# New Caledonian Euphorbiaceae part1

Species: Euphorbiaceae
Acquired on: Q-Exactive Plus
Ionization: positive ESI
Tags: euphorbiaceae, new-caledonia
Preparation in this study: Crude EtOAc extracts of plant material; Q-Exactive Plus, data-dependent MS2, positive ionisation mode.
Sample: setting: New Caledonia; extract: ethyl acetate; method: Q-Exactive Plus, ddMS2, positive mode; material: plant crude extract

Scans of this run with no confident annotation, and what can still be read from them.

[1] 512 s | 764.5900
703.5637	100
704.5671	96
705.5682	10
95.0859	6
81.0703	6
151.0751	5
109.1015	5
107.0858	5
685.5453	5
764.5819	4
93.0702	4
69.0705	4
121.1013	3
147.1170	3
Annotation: Small ions: 109.1015 C8H13+, 95.0859 C7H11+, 81.0703 C6H9+. No confident formula. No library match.

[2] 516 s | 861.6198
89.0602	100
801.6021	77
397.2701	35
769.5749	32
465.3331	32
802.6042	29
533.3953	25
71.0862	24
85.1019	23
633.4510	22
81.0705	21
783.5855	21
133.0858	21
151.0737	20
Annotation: Small ions: 133.0858 C6H13O3+, 89.0602 C4H9O2+. Possible markers: 133.0858 (polyethylene glycol unit), 89.0602 (polyethylene glycol unit). No confident formula. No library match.

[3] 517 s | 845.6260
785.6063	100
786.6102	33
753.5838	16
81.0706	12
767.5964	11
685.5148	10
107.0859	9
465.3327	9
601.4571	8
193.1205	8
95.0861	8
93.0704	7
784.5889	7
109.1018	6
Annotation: Small ions: 109.1018 C8H13+, 107.0859 C8H11+, 95.0861 C7H11+, 93.0704 C7H9+. No confident formula. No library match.

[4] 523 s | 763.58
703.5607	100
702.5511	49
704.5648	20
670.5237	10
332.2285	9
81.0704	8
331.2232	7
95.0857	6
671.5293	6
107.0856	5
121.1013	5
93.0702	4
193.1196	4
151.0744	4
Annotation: Small ions: 95.0857 C7H11+, 81.0704 C6H9+. No confident formula. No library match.

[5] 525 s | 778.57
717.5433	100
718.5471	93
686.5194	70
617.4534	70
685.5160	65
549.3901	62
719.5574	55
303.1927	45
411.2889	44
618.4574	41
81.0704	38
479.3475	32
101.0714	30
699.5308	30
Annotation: Small ions: 101.0714 C4H9N2O+, 81.0704 C6H9+. No confident formula. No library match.

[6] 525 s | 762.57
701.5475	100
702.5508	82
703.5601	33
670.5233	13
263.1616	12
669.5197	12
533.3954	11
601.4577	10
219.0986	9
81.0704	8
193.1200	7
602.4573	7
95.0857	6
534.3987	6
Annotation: Small ions: 95.0857 C7H11+, 81.0704 C6H9+. No confident formula. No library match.

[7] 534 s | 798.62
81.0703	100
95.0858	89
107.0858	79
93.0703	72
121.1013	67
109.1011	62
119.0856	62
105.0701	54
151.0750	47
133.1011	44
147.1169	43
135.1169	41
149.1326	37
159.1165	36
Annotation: Small ions: 159.1165 C12H15+, 149.1326 C11H17+, 147.1169 C11H15+, 135.1169 C10H15+, 133.1011 C10H13+, 119.0856 C9H11+, 109.1011 C8H13+, 107.0858 C8H11+, 105.0701 C8H9+, 95.0858 C7H11+, 93.0703 C7H9+, 81.0703 C6H9+. No confident formula. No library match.

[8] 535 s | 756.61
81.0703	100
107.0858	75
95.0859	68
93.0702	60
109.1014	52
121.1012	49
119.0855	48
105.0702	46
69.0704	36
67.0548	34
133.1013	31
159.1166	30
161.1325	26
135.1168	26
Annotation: Small ions: 161.1325 C12H17+, 159.1166 C12H15+, 135.1168 C10H15+, 133.1013 C10H13+, 119.0855 C9H11+, 109.1014 C8H13+, 107.0858 C8H11+, 105.0702 C8H9+, 95.0859 C7H11+, 93.0702 C7H9+, 81.0703 C6H9+, 69.0704 C5H9+. No confident formula. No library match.

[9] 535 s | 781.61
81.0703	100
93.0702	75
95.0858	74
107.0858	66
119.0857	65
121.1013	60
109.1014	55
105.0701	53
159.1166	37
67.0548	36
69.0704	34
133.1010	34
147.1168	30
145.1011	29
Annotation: Small ions: 159.1166 C12H15+, 147.1168 C11H15+, 145.1011 C11H13+, 133.1010 C10H13+, 119.0857 C9H11+, 109.1014 C8H13+, 107.0858 C8H11+, 105.0701 C8H9+, 95.0858 C7H11+, 93.0702 C7H9+, 81.0703 C6H9+, 69.0704 C5H9+. No confident formula. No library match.

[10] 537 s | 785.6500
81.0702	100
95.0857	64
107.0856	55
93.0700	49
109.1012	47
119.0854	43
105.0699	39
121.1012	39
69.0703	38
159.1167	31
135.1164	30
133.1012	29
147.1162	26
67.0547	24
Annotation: Small ions: 159.1167 C12H15+, 135.1164 C10H15+, 133.1012 C10H13+, 119.0854 C9H11+, 109.1012 C8H13+, 107.0856 C8H11+, 105.0699 C8H9+, 95.0857 C7H11+, 93.0700 C7H9+, 81.0702 C6H9+, 69.0703 C5H9+, 67.0547 C5H7+. No confident formula. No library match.

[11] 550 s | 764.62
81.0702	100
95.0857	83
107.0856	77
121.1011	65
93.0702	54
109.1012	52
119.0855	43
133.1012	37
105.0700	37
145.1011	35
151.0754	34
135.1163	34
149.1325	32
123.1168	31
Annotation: Small ions: 149.1325 C11H17+, 145.1011 C11H13+, 133.1012 C10H13+, 123.1168 C9H15+, 119.0855 C9H11+, 109.1012 C8H13+, 107.0856 C8H11+, 105.0700 C8H9+, 95.0857 C7H11+, 93.0702 C7H9+, 81.0702 C6H9+. No confident formula. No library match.

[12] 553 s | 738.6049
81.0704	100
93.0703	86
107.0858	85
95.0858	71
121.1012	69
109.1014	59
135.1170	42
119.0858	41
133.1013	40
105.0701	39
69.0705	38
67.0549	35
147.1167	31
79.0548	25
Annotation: Small ions: 147.1167 C11H15+, 135.1170 C10H15+, 133.1013 C10H13+, 119.0858 C9H11+, 109.1014 C8H13+, 107.0858 C8H11+, 105.0701 C8H9+, 95.0858 C7H11+, 93.0703 C7H9+, 81.0704 C6H9+, 79.0548 C6H7+. No confident formula. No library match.

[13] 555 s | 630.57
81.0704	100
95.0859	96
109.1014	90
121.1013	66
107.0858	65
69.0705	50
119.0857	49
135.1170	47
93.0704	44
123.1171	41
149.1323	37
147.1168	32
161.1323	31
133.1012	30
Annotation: Small ions: 161.1323 C12H17+, 149.1323 C11H17+, 147.1168 C11H15+, 135.1170 C10H15+, 133.1012 C10H13+, 123.1171 C9H15+, 119.0857 C9H11+, 109.1014 C8H13+, 107.0858 C8H11+, 95.0859 C7H11+, 93.0704 C7H9+, 81.0704 C6H9+. No confident formula. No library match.

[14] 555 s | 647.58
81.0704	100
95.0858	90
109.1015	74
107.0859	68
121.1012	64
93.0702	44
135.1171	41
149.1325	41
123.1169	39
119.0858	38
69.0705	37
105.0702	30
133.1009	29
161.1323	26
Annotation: Small ions: 161.1323 C12H17+, 149.1325 C11H17+, 135.1171 C10H15+, 133.1009 C10H13+, 123.1169 C9H15+, 119.0858 C9H11+, 109.1015 C8H13+, 107.0859 C8H11+, 105.0702 C8H9+, 95.0858 C7H11+, 93.0702 C7H9+, 81.0704 C6H9+. No confident formula. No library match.

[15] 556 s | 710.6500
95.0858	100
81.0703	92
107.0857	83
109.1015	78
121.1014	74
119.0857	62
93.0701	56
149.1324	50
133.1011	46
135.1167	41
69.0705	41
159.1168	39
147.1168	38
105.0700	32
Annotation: Small ions: 159.1168 C12H15+, 149.1324 C11H17+, 147.1168 C11H15+, 135.1167 C10H15+, 133.1011 C10H13+, 119.0857 C9H11+, 109.1015 C8H13+, 107.0857 C8H11+, 105.0700 C8H9+, 95.0858 C7H11+, 93.0701 C7H9+, 81.0703 C6H9+. No confident formula. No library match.

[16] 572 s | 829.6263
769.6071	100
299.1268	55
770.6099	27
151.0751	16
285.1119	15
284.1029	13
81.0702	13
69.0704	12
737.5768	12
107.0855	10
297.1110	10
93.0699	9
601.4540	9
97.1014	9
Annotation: Small ions: 107.0855 C8H11+, 97.1014 C7H13+, 93.0699 C7H9+, 81.0702 C6H9+, 69.0704 C5H9+. No confident formula. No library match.

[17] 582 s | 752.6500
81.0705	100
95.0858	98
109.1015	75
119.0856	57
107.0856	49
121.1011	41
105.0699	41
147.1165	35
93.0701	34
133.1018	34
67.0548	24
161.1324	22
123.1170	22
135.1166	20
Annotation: Small ions: 161.1324 C12H17+, 147.1165 C11H15+, 135.1166 C10H15+, 133.1018 C10H13+, 123.1170 C9H15+, 119.0856 C9H11+, 109.1015 C8H13+, 107.0856 C8H11+, 105.0699 C8H9+, 95.0858 C7H11+, 93.0701 C7H9+, 67.0548 C5H7+. No confident formula. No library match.

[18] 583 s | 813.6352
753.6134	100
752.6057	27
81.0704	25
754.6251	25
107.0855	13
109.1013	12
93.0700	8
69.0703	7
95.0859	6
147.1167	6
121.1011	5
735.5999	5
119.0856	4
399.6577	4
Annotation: Small ions: 147.1167 C11H15+, 109.1013 C8H13+, 107.0855 C8H11+, 95.0859 C7H11+, 93.0700 C7H9+, 81.0704 C6H9+, 69.0703 C5H9+. No confident formula. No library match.

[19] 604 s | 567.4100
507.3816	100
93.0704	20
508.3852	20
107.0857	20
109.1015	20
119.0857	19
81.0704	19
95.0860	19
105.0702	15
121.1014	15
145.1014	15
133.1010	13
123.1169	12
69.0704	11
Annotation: Small ions: 145.1014 C11H13+, 133.1010 C10H13+, 123.1169 C9H15+, 119.0857 C9H11+, 109.1015 C8H13+, 107.0857 C8H11+, 105.0702 C8H9+, 95.0860 C7H11+, 93.0704 C7H9+, 81.0704 C6H9+, 69.0704 C5H9+. No confident formula. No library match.

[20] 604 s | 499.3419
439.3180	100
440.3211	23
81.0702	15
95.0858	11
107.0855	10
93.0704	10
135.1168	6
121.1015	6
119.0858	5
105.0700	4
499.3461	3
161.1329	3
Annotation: Small ions: 135.1168 C10H15+, 119.0858 C9H11+, 107.0855 C8H11+, 95.0858 C7H11+, 93.0704 C7H9+, 81.0702 C6H9+. No confident formula. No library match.

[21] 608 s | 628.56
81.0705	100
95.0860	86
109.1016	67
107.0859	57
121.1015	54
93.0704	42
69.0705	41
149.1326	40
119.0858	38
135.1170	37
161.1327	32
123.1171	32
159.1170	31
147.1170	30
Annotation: Small ions: 161.1327 C12H17+, 159.1170 C12H15+, 149.1326 C11H17+, 147.1170 C11H15+, 135.1170 C10H15+, 123.1171 C9H15+, 119.0858 C9H11+, 109.1016 C8H13+, 107.0859 C8H11+, 95.0860 C7H11+, 93.0704 C7H9+. No confident formula. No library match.

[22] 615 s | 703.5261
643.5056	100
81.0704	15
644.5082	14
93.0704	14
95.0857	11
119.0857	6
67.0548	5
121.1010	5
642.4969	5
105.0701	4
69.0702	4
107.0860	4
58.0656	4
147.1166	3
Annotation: Small ions: 119.0857 C9H11+, 95.0857 C7H11+, 93.0704 C7H9+, 81.0704 C6H9+. No confident formula. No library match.

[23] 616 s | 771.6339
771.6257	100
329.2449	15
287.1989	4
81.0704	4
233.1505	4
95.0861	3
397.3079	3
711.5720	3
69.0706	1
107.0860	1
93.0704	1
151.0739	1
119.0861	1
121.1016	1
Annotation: Small ions: 119.0861 C9H11+, 107.0860 C8H11+, 95.0861 C7H11+, 93.0704 C7H9+, 81.0704 C6H9+. No confident formula. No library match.

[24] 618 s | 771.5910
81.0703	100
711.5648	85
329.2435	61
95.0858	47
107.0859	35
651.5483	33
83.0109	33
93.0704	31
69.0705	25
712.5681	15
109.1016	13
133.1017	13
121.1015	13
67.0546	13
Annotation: Small ions: 133.1017 C10H13+, 109.1016 C8H13+, 107.0859 C8H11+, 95.0858 C7H11+, 93.0704 C7H9+, 81.0703 C6H9+, 67.0546 C5H7+. No confident formula. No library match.

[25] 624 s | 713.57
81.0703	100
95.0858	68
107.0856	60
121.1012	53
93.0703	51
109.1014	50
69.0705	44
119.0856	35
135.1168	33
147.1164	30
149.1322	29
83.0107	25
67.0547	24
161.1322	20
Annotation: Small ions: 161.1322 C12H17+, 149.1322 C11H17+, 135.1168 C10H15+, 119.0856 C9H11+, 109.1014 C8H13+, 107.0856 C8H11+, 95.0858 C7H11+, 93.0703 C7H9+, 81.0703 C6H9+, 69.0705 C5H9+, 67.0547 C5H7+. No confident formula. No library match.

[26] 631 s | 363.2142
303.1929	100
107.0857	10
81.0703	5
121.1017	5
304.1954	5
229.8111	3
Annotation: Small ions: 107.0857 C8H11+, 81.0703 C6H9+. No confident formula. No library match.

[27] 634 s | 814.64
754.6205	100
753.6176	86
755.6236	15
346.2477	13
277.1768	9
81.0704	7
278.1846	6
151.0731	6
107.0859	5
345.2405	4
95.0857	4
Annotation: Small ions: 81.0704 C6H9+. No confident formula. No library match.

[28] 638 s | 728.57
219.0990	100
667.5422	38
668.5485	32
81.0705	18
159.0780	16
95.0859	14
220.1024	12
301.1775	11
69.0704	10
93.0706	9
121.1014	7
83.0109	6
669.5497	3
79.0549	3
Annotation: Small ions: 95.0859 C7H11+, 69.0704 C5H9+. No confident formula. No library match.

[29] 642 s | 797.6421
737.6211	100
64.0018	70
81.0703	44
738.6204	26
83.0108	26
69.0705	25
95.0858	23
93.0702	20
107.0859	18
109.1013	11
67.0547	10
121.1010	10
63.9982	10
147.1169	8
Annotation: Small ions: 147.1169 C11H15+, 109.1013 C8H13+, 107.0859 C8H11+, 95.0858 C7H11+, 93.0702 C7H9+, 81.0703 C6H9+, 67.0547 C5H7+. No confident formula. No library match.

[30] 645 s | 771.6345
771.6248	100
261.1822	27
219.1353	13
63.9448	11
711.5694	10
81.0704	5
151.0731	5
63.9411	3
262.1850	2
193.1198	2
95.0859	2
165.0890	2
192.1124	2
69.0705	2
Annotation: Small ions: 95.0859 C7H11+, 81.0704 C6H9+, 69.0705 C5H9+. No confident formula. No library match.

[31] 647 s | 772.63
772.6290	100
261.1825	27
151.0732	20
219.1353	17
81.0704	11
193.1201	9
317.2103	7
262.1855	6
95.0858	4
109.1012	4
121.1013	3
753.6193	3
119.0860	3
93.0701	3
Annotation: Small ions: 119.0860 C9H11+, 109.1012 C8H13+, 95.0858 C7H11+, 93.0701 C7H9+, 81.0704 C6H9+. No confident formula. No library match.
